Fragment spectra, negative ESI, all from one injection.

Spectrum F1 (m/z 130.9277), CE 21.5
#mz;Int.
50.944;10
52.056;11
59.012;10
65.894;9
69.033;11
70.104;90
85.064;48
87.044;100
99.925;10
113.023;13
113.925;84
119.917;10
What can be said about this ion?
Likely inorganic or metal-containing ion. This scan alone may not settle the call. The spectrum may be mixed. It comes off at 14.9 min.

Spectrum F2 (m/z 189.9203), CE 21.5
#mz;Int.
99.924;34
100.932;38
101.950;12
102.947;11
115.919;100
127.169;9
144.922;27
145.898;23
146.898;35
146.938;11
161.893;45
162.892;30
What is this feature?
Likely inorganic or metal-containing ion. It comes off at 14.9 min.

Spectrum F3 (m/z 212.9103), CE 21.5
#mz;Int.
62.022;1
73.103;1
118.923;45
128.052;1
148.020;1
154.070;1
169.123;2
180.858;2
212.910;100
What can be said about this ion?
Likely inorganic or metal-containing ion. This scan alone may not settle the call. It comes off at 14.9 min.

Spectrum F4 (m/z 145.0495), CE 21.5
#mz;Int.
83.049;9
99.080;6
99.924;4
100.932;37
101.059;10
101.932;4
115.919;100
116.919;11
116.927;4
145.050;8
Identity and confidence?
Likely inorganic or metal-containing ion. The spectrum may be mixed. It comes off at 14.9 min.

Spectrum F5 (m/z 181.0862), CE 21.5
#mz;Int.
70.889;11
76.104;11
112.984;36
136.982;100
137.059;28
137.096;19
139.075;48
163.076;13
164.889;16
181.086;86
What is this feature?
Precursor loses H2O to 163.076, C2H2O to 139.075, CO2 to 137.096. It comes off at 14.9 min.

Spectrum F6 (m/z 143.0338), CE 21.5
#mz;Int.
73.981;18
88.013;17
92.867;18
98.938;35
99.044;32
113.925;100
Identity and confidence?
Likely inorganic or metal-containing ion. This scan alone may not settle the call. The spectrum may be mixed. It comes off at 14.9 min.

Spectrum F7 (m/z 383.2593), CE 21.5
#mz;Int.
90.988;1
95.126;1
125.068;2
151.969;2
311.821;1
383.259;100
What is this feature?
Ion formula probably C25H35O3-. It comes off at 14.9 min.

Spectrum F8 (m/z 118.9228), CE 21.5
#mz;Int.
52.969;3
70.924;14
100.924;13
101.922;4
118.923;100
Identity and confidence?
Likely inorganic or metal-containing ion. The spectrum may be mixed. It comes off at 14.9 min.

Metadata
Organism: Solanum lycopersicum
Mass spectrometer: Thermo Q Exactive Plus Orbitrap
Study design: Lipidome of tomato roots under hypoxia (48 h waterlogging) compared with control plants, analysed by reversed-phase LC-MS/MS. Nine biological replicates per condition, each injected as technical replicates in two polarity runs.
Method: C30 reversed phase, negative mode
Treatment: control (no waterlogging)
Strain: Moneymaker
Extract: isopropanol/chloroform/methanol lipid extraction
Material: roots
Project: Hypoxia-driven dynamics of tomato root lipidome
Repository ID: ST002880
